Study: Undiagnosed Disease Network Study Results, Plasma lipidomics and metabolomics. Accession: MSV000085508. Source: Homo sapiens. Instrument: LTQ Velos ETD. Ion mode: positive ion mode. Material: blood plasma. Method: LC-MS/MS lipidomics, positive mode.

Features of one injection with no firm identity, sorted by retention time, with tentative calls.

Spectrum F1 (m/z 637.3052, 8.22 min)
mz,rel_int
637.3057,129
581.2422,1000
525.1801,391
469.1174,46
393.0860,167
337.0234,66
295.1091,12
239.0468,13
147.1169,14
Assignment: Mass differences fit C4H8 to 581.2422. Tentative composition C33H51O8P2+. Another ion of the same compound would help confirm this. Estimated probability 0.67.

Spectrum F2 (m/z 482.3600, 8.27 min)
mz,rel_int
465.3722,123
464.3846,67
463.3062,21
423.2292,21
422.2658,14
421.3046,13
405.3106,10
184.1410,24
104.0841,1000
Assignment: Composition C24H53NO6P+; not identified further. Likely class: Glycerophospholipids. A better scan would help confirm this. Estimated probability 0.97.

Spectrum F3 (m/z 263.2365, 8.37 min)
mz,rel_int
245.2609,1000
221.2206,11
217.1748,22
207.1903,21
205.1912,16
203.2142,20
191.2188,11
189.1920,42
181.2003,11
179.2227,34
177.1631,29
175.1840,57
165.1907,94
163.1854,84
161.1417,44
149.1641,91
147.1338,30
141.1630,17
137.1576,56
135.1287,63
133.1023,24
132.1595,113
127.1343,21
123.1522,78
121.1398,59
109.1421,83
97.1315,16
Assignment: Composition C18H31O+; not identified further. A better scan would help confirm this. Much of the strong signal is not assigned to this ion.

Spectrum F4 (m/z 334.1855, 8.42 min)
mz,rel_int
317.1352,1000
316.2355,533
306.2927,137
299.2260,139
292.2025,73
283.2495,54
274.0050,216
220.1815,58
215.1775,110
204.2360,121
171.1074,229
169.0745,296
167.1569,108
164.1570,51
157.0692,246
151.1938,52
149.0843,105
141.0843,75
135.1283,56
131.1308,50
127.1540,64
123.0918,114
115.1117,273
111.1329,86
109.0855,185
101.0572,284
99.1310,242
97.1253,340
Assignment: Small ions: 123.0918 C7H11N2+, 115.1117 C7H15O+. No formula scored well. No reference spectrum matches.

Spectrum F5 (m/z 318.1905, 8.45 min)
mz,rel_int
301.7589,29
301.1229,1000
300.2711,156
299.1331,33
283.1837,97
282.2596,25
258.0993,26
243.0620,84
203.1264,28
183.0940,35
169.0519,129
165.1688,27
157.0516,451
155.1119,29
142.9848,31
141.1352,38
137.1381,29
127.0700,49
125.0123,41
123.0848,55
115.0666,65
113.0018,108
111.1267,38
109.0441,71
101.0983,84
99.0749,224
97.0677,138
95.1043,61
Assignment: Composition C15H28NO6+; not identified further. A better scan would help confirm this. Much of the strong signal is not assigned to this ion.

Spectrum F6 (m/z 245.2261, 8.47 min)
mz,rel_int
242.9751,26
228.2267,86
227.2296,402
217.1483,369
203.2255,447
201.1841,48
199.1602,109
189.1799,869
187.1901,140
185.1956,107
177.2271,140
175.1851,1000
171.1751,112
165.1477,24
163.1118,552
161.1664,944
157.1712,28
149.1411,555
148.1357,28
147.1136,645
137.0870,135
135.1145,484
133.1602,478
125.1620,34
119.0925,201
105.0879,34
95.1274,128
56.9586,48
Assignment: Composition C18H29+; not identified further. May be an in-source fragment. Much of the strong signal is not assigned to this ion.

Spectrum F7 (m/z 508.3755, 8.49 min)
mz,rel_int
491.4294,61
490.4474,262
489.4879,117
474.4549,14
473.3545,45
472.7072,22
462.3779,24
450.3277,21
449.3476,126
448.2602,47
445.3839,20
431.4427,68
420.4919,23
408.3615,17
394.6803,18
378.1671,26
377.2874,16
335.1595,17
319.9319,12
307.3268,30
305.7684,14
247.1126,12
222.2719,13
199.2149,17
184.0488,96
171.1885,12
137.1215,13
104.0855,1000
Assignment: Tentative composition C26H55NO6P+.

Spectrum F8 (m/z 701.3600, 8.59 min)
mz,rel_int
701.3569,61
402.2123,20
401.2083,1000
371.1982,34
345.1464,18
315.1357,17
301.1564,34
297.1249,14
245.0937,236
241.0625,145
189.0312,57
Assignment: Tentative composition C35H59O10P2+. Estimated probability 0.75.

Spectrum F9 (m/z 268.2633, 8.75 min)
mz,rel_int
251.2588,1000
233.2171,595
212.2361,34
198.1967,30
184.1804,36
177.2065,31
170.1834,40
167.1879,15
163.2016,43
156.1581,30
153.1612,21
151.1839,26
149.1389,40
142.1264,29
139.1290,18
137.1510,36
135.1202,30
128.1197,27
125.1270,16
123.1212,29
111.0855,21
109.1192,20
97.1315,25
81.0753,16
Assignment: Composition C17H34NO+; not identified further. A better scan would help confirm this.

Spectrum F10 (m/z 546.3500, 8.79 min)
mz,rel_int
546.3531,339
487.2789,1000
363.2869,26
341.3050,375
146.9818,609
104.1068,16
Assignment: Mass differences fit C3H9N to 487.2789. Main product ions: 487.2789 C23H45NaO7P+, 146.9818 C2H5NaO4P+. Probably LPC 18:0, C26H54NO7P, as [M+Na]+. Estimated probability 0.74.

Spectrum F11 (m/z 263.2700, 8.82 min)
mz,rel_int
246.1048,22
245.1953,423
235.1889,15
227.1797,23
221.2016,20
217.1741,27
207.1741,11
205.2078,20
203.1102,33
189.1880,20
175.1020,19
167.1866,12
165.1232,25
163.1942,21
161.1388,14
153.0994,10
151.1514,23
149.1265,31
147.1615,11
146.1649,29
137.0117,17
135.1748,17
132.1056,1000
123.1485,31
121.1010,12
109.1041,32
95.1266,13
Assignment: Tentative composition C14H35N2O2+. A better scan would help confirm this. Much of the strong signal is not assigned to this ion.

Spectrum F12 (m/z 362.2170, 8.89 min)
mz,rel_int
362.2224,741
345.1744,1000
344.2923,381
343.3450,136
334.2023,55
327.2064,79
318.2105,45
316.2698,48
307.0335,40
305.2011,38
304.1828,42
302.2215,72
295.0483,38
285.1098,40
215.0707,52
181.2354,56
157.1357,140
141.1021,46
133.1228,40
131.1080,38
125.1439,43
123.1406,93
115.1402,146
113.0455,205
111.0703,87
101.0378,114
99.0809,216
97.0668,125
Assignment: Composition C17H32NO7+; not identified further. A better scan would help confirm this.

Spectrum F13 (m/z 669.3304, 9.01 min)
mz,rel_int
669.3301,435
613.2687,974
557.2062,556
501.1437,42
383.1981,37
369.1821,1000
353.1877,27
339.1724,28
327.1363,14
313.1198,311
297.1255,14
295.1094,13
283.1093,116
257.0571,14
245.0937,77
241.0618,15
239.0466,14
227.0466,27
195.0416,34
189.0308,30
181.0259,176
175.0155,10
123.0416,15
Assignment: Mass differences fit C4H8 to 613.2687. Candidate ion formulas, none certain: C41H46N2NaO5+ 0.13. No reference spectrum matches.

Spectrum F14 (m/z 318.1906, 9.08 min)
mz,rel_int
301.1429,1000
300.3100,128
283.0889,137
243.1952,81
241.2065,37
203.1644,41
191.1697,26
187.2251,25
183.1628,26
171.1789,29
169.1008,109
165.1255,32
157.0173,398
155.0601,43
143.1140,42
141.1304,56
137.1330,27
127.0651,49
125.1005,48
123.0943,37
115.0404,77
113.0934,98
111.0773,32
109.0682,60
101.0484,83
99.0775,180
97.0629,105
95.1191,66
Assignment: Composition C15H28NO6+; not identified further. A better scan would help confirm this. Much of the strong signal is not assigned to this ion.

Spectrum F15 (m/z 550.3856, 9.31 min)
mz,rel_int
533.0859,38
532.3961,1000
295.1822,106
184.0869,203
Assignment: Tentative composition C28H57NO7P+. A better scan would help confirm this. Much of the strong signal is not assigned to this ion.

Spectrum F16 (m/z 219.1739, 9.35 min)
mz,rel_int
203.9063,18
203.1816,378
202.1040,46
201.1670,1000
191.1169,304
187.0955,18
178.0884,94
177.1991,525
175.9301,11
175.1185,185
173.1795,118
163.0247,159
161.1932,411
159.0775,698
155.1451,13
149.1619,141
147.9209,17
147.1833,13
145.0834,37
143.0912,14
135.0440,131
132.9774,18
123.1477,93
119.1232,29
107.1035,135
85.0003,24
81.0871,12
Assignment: Tentative composition C15H23O+. A better scan would help confirm this.

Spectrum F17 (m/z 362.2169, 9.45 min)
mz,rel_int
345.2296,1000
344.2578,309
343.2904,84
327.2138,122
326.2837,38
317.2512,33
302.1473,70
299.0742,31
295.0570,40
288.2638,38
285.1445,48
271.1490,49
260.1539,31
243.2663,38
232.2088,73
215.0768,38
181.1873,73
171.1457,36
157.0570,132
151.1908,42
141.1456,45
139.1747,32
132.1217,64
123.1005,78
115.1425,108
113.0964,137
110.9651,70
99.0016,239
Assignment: Composition C17H32NO7+; not identified further. A better scan would help confirm this.

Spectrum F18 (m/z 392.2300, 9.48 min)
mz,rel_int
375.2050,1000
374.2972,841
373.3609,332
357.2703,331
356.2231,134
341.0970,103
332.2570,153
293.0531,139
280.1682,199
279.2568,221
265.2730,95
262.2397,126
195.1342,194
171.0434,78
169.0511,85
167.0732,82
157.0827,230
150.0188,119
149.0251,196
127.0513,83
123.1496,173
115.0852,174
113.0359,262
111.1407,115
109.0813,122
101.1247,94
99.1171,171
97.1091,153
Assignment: Mass differences fit NH3 to 375.2050. Small ions: 99.1171 C7H15+. No formula scored well. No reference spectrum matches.

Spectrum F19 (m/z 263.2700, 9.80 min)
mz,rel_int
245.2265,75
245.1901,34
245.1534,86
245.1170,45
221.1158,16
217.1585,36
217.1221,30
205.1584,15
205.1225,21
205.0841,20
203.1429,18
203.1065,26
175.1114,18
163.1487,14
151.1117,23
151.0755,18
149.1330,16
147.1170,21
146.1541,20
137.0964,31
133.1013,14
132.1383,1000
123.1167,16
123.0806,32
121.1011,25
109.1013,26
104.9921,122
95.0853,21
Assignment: Tentative composition C14H35N2O2+. Estimated probability 0.74.
